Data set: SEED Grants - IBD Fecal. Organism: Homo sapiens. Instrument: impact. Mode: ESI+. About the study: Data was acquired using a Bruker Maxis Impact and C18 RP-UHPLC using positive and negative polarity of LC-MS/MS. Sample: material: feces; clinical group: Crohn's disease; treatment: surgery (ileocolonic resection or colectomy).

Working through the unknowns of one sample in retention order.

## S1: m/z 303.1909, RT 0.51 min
	95.086|8 = C7H11+
	97.028|6 = C5H5O2+
	109.099|6 = C8H13+
	137.096|11 = C9H13O+
	138.125|6
	154.122|38
	155.123|5
	166.123|24 = C10H16NO+
	172.131|7 = C9H18NO2+
	178.122|7 = C11H16NO+
	196.133|100 = C11H18NO2+
	197.140|8
	204.028|4
	214.143|71 = C11H20NO3+
	215.150|5
	221.116|6 = C13H17O3+
	222.150|5 = C13H20NO2+
	232.132|6 = C14H18NO2+
	249.162|8
	250.141|53 = C14H20NO3+
	251.144|7
	251.176|17
	268.137|10
	268.158|19
	284.125|8
	285.183|5
	286.144|16
	287.143|6
Interpretation: Best ion formula, uncertain: C14H27N2O5+.
Structure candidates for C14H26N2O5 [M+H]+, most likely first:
COCC(=O)NCC1OC(CO)C(O)C1N1CCCCC1 40%
something else 60%

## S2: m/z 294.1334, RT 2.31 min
	91.053|8 = C7H7+
	93.069|8 = C7H9+
	94.029|5 = C5H4NO+
	95.085|15 = C7H11+
	109.099|10 = C8H13+
	112.039|37 = C5H6NO2+
	119.086|11 = C9H11+
	122.023|34 = C6H4NO2+
	140.034|100 = C6H6NO3+
	141.035|5
Interpretation: Likely formula C15H19NO5 ([M+H]+, ion C15H20NO5+).

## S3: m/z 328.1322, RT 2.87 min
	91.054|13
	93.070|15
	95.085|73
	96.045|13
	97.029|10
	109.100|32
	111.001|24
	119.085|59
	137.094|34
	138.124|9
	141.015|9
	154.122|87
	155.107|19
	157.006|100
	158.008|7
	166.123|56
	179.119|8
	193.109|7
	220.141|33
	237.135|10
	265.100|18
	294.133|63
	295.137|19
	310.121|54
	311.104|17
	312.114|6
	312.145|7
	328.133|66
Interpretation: Losses from the precursor: NH3 to 311.104, H2O to 310.121. Ranked ion formulas (unconfirmed): C14H22N3O4S+ (score 0.55, explains 89%). If right, neutral C14H21N3O4S, [M+H]+. If C14H22N3O4S+: assigned ions: 311.104 C14H19N2O4S+, 310.121 C14H20N3O3S+, 265.100 C13H17N2O2S+, 166.123 C10H16NO+, 157.006 C5H5N2O2S+, 155.107 C9H15O2+, 119.085 C9H11+, 111.001 C4H3N2S+, 109.100 C8H13+, 97.029 C5H5O2+, 96.045 C5H6NO+, 95.085 C7H11+, 93.070 C7H9+, 91.054 C7H7+. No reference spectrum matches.

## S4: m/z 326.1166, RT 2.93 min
	91.054|26 = C7H7+
	93.069|20 = C7H9+
	95.085|80 = C7H11+
	96.045|4
	96.088|8
	109.102|23 = C8H13+
	119.085|65 = C9H11+
	134.096|4 = C9H12N+
	136.979|25
	137.095|43 = C9H13O+
	138.097|6
	138.976|3
	154.122|81
	154.990|65 = C5H3N2O2S+
	155.105|21
	155.127|8
	166.124|3
	172.018|10
	263.082|12 = C13H15N2O2S+
	264.087|4
	265.099|4
	291.082|9
	294.138|3
	308.106|100 = C14H18N3O3S+
	309.095|29
	310.098|9
	311.104|3
	326.117|39 = C14H20N3O4S+ precursor
Interpretation: Best ion formula, uncertain: C14H20N3O4S+.
Structure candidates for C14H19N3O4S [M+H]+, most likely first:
O=C(O)CC1(CN=Cc2c(O)[nH]c(=S)[nH]c2=O)CCCCC1 23%
something else 77%

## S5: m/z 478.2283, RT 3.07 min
	154.122|19
	166.122|72 = C10H16NO+
	167.125|6
	221.080|4 = C12H13O4+
	234.152|2
	250.144|38 = C14H20NO3+
	251.145|9
	262.143|100 = C15H20NO3+
	263.147|17
	280.155|19 = C15H22NO4+
	298.165|22 = C15H24NO5+
	299.166|6
	328.153|4 = C19H22NO4+
	329.160|2
	442.203|3
Interpretation: [M+H]+ of C21H35NO11; a weak lead is O=C1CC2(CCCCC2)CN1CC1(O)OC(CO)C(OC2OC(CO)C(O)C(O)C2O)C1O or something close to it. Class: Organooxygen compounds.
Structure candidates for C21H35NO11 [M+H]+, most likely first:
O=C1CC2(CCCCC2)CN1CC1(O)OC(CO)C(OC2OC(CO)C(O)C(O)C2O)C1O 39%
O=C1CC2(CCCCC2)CN1CC1(O)OCC(O)C(OC2OC(CO)C(O)C(O)C2O)C1O 8%
O=C1CC2(CCCCC2)CN1C1OC(CO)C(OC2OC(CO)C(O)C(O)C2O)C(O)C1O 6%
something else 47%

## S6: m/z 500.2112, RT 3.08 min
	166.123|2 = C10H16NO+
	250.140|2 = C12H21NNaO3+
	302.135|8 = C15H21NNaO4+
	303.141|4
	320.145|3 = C15H23NNaO5+
	338.156|10 = C15H25NNaO6+
	347.095|3
	500.210|100 = C21H35NNaO11+ precursor
Interpretation: Likely formula C21H35NO11 ([M+Na]+, ion C21H35NNaO11+). Class: Organooxygen compounds. This ion alone may not settle the call.

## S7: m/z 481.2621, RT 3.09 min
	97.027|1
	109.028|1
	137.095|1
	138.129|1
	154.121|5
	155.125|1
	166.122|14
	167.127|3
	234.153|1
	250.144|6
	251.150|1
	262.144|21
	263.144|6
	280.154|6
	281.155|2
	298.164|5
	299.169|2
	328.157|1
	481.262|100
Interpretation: The ion is C20H42NaO11+. This ion alone may not settle the call.

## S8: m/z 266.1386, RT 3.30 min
	110.060|4 = C6H8NO+
	137.096|6 = C9H13O+
	138.126|32 = C9H16N+
	154.122|100
	166.122|78 = C10H16NO+
	192.137|8 = C12H18NO+
	209.162|5
	247.145|10
	248.133|4
	252.159|52
Interpretation: Best ion formula, uncertain: C14H20NO4+.

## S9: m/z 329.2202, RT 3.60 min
	176.104|100 = C9H15NNaO+
	177.107|8
	182.102|2
	191.107|15 = C12H15O2+
	192.109|2
	194.114|6 = C9H17NNaO2+
	200.111|15
	201.114|2
	259.161|21
Interpretation: [2M+Na]+ of C9H15NO; best candidate, uncertain: Gabapentin-lactam, O=C1CC2(CCCCC2)CN1. This ion alone may not settle the call.

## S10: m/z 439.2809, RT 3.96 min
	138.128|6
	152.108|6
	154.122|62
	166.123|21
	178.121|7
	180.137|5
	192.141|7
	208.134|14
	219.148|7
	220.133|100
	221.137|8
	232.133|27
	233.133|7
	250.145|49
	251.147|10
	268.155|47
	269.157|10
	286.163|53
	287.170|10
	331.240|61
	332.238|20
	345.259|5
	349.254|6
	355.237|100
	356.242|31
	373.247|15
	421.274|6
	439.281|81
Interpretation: Ranked ion formulas (unconfirmed): C23H39N2O6+ (score 0.52, explains 97%). If right, neutral C23H38N2O6, [M+H]+. If C23H39N2O6+: fragments: 373.247 C22H33N2O3+, 355.237 C22H31N2O2+, 345.259 C19H37O5+, 332.238 C17H34NO5+, 331.240 C20H31N2O2+, 286.163 C14H24NO5+, 268.155 C14H22NO4+, 250.145 C14H20NO3+, 233.133 C18H17+, 232.133 C14H18NO2+, 220.133 C13H18NO2+, 219.148 C13H19N2O+, 208.134 C12H18NO2+, 180.137 C11H18NO+, 178.121 C11H16NO+, 166.123 C10H16NO+, 138.128 C9H16N+. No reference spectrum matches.

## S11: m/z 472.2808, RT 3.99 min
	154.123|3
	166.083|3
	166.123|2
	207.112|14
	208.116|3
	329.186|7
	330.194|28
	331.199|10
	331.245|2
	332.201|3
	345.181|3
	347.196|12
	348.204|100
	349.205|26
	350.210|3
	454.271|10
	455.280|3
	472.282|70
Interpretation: Losses from the precursor: H2O to 454.271. Ranked ion formulas (unconfirmed): C24H43NO6P+ (score 0.75, explains 97%); C26H38N3O5+ (score 0.23, explains 100%). If right, neutral C24H42NO6P, [M+H]+. If C24H43NO6P+: assigned ions: 454.271 C24H41NO5P+, 347.196 C17H32O5P+, 329.186 C17H30O4P+, 207.112 C9H20O3P+. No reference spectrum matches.

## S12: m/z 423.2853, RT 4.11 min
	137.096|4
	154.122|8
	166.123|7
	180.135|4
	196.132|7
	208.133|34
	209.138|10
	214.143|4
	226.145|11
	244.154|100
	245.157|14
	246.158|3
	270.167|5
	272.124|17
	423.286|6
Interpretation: Ranked ion formulas (unconfirmed): C23H39N2O5+ (score 0.27, explains 79%). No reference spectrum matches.

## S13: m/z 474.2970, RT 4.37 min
	124.074|16
	172.131|4 = C9H18NO2+
	180.101|100 = C10H14NO2+
	181.104|14
	185.097|4 = C13H13O+
	245.114|5
	303.170|25
	304.170|6 = C21H22NO+
	343.172|4
Interpretation: Best ion formula, uncertain: C24H41N3NaO5+. This ion alone may not settle the call.

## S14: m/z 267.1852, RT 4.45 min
	72.081|22 = C4H10N+
	138.126|4
	154.125|4
	180.082|5 = C13H10N+
	193.087|49
	194.092|17
	195.104|13
	196.111|14 = C14H14N+
	206.101|4
	207.101|5
	208.112|100 = C15H14N+
	209.116|12
	220.113|7
	236.140|16 = C17H18N+
	237.152|4
	267.189|4
Interpretation: [M+H]+ of C18H22N2; best candidate, uncertain: desipramine, CNCCCN1c2ccccc2CCc2ccccc21.
Structure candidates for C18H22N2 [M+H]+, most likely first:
desipramine, CNCCCN1c2ccccc2CCc2ccccc21 66%
3-(3,6-dimethylcarbazol-9-yl)-N-methylpropan-1-amine, CNCCCn1c2ccc(C)cc2c2cc(C)ccc21 3%
something else 31%

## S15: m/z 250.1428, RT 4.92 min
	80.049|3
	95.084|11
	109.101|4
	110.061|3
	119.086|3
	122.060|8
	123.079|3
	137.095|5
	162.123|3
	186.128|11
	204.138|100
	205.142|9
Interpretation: Best ion formula, uncertain: C12H21NNaO3+.

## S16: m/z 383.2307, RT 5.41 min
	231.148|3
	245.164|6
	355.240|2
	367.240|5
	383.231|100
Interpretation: Best ion formula, uncertain: C21H32N2NaO3+. This ion alone may not settle the call.
